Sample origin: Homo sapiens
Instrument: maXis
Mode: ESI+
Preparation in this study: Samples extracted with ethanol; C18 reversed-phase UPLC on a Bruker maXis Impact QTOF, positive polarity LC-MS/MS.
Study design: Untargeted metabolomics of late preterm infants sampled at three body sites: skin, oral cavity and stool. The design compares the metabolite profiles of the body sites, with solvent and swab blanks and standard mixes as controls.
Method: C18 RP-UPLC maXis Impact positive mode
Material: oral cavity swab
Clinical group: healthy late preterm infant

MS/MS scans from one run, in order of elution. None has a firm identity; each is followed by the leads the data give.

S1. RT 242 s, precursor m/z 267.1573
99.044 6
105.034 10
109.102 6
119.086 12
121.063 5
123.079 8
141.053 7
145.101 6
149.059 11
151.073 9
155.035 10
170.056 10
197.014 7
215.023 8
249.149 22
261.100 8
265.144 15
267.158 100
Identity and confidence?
Best ion formula, uncertain: C15H23O4+. A better scan would help confirm this.

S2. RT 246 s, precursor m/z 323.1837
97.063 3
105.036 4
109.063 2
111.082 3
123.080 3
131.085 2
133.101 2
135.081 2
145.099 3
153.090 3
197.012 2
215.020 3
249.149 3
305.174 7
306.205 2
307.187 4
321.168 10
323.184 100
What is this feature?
Losses from the precursor: H2O to 305.174. Best ion formula, uncertain: C16H28NaO5+.
Candidates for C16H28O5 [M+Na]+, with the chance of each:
Berkeleylactone F, CC1OC(=O)C=CC(O)C(O)CCCCCCCCC1O, p=38%
something else, p=62%

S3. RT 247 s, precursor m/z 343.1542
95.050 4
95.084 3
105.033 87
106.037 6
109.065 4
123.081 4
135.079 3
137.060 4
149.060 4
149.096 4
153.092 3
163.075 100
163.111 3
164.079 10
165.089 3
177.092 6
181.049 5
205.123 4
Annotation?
Tentatively Di(propylene glycol) dibenzoate, CC(COCC(C)OC(=O)c1ccccc1)OC(=O)c1ccccc1 (C20H22O5, [M+H]+).
Candidates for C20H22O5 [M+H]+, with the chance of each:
Di(propylene glycol) dibenzoate, CC(COCC(C)OC(=O)c1ccccc1)OC(=O)c1ccccc1, p=58%
2-(2-benzoyloxypropoxy)propyl benzoate, CC(COC(=O)c1ccccc1)OCC(C)OC(=O)c1ccccc1, p=11%
3-(3-benzoyloxypropoxy)propyl benzoate, O=C(OCCCOCCCOC(=O)c1ccccc1)c1ccccc1, p=10%
2-(1-benzoyloxypropan-2-yloxy)propyl benzoate, CC(COC(=O)c1ccccc1)OC(C)COC(=O)c1ccccc1, p=9%
something else, p=12%

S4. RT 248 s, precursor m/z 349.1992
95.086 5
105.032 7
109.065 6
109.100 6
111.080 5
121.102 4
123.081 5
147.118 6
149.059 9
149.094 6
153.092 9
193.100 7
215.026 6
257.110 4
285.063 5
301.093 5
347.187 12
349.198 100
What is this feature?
Composition C20H29O5+; not identified further. A better scan would help confirm this.

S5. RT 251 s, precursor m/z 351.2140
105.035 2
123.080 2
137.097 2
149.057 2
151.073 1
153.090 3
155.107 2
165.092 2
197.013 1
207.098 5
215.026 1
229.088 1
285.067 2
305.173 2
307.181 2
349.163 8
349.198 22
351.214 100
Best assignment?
Best ion formula, uncertain: C20H31O5+. A better scan would help confirm this.

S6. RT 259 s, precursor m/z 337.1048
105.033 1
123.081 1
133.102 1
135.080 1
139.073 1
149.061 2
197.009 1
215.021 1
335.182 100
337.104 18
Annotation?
Best ion formula, uncertain: C18H18NaO5+. A better scan would help confirm this. Some main peaks are unassigned, so the spectrum may be mixed.

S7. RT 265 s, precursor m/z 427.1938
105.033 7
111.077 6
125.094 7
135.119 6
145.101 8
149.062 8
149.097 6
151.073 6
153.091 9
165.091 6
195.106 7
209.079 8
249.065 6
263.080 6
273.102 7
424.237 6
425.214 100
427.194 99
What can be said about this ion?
Composition C19H32NaO9+; not identified further. This ion alone may not settle the call.

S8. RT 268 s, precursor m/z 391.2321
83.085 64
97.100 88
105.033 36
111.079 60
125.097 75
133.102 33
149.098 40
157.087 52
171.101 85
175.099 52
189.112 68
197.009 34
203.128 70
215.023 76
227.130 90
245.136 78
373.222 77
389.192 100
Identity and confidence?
Losses from the precursor: H2O to 373.222. Peaks explained: 227.130 C12H19O4+, 171.101 C9H15O3+. Best ion formula, uncertain: C19H35O8+.
Candidates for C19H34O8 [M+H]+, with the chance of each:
CCC(CC(C)C(=O)OCC(O)COC(=O)CCCCCCO)C(=O)OC, p=15%
CCC(C)(C)C(=O)OCC(C)(COC(=O)C(C)(C)O)COC(=O)C(C)(C)O, p=3%
something else, p=82%

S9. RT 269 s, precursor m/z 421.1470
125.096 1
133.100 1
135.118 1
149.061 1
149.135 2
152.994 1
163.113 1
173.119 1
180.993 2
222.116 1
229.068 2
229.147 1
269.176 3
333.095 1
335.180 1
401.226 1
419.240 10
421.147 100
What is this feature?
Best ion formula, uncertain: C19H26NaO9+. A better scan would help confirm this.

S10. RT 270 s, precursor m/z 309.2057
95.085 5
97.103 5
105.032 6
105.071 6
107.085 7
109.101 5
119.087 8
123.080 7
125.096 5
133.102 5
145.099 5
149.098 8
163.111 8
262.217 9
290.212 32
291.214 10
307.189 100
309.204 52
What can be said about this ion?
Main product ions: 163.111 C11H15O+, 133.102 C10H13+, 123.080 C8H11O+, 107.085 C8H11+, 105.071 C8H9+, 95.085 C7H11+. Best ion formula, uncertain: C18H29O4+.

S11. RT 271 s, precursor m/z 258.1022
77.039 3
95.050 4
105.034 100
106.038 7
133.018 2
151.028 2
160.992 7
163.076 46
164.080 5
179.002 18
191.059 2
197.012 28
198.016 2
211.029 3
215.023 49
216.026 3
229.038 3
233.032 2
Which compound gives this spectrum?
Likely calcium adduct ion: CaC10H20NO4+.

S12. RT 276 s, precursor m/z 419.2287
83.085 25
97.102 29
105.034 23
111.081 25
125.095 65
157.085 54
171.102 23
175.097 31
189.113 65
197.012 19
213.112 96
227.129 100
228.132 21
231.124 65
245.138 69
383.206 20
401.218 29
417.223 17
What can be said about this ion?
Losses from the precursor: H2O to 401.218, 2 H2O to 383.206. Fragments: 245.138 C12H21O5+, 227.129 C12H19O4+, 213.112 C11H17O4+, 125.095 C8H13O+. Best ion formula, uncertain: C20H35O9+.

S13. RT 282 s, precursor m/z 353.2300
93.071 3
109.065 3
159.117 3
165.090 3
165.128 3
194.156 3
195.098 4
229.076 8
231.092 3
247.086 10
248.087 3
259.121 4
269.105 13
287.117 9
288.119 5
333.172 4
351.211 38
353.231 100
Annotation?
Best ion formula, uncertain: C20H33O5+. A better scan would help confirm this.

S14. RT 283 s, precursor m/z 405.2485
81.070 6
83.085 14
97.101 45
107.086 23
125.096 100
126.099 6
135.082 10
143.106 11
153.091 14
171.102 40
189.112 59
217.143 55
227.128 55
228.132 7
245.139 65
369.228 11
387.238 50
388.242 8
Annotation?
Losses from the precursor: H2O to 387.238, 2 H2O to 369.228. Best ion formula, uncertain: C20H37O8+.

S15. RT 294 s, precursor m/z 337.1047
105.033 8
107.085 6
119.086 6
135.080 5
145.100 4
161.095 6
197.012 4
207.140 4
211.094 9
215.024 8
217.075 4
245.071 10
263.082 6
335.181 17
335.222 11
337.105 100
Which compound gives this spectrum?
Best ion formula, uncertain: C18H18NaO5+. A better scan would help confirm this.

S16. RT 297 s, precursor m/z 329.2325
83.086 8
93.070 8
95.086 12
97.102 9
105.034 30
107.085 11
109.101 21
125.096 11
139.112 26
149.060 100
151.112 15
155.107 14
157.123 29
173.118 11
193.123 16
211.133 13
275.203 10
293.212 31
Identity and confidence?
Losses from the precursor: 2 H2O to 293.212. A weak lead: FA 18:2;O3, C18H32O5, [M+H]+.

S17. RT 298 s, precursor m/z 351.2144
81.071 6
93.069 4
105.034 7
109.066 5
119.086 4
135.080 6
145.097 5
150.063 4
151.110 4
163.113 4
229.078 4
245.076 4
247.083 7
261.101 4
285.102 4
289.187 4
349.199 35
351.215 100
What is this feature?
Composition C20H31O5+; not identified further. A better scan would help confirm this.

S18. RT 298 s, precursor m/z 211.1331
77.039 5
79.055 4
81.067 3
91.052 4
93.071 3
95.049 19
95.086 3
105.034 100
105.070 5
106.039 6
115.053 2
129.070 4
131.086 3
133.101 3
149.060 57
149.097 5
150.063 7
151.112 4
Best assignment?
Ion C12H19O3+, likely [M+H]+ of C12H18O3; structure open.

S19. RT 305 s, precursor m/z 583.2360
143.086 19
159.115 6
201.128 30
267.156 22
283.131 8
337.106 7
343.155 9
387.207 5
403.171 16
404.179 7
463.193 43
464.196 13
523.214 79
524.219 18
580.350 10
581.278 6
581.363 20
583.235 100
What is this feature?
Losses from the precursor: C2H4O2 to 523.214, C6H12O6 to 403.171. Best ion formula, uncertain: C26H40NaO13+.

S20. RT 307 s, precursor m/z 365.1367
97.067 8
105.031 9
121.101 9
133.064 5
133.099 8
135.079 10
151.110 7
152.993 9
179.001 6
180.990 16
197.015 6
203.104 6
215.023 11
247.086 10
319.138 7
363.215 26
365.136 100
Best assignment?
Best ion formula, uncertain: C20H22NaO5+. A better scan would help confirm this.

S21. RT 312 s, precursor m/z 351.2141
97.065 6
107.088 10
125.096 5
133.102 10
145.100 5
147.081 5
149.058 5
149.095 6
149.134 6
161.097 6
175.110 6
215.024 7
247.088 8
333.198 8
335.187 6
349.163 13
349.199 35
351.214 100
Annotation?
Best ion formula, uncertain: C18H32NaO5+. The call may need more than this one scan.

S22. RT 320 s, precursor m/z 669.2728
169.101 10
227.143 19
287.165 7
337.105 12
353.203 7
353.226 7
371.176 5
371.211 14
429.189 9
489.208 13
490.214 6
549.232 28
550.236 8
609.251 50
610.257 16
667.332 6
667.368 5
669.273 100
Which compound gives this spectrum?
Losses from the precursor: C2H4O2 to 609.251, C6H12O6 to 489.208. Best ion formula, uncertain: C30H46NaO15+.

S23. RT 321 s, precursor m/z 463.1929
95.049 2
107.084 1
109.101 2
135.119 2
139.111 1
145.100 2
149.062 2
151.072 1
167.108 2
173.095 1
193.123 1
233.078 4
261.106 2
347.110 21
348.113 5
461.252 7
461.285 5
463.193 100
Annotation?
Ion C22H32NaO9+, likely [M+Na]+ of C22H32O9; structure open. A better scan would help confirm this.

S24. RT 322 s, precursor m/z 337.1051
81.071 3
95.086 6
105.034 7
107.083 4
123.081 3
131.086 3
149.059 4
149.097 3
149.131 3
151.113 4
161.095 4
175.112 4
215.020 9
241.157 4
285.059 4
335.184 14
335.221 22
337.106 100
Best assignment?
Composition C18H18NaO5+; not identified further. A better scan would help confirm this.

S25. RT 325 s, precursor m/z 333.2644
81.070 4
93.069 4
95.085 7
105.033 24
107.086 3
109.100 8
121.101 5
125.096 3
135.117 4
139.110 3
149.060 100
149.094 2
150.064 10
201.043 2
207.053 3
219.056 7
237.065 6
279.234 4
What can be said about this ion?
Best ion formula, uncertain: C18H37O5+. A better scan would help confirm this.
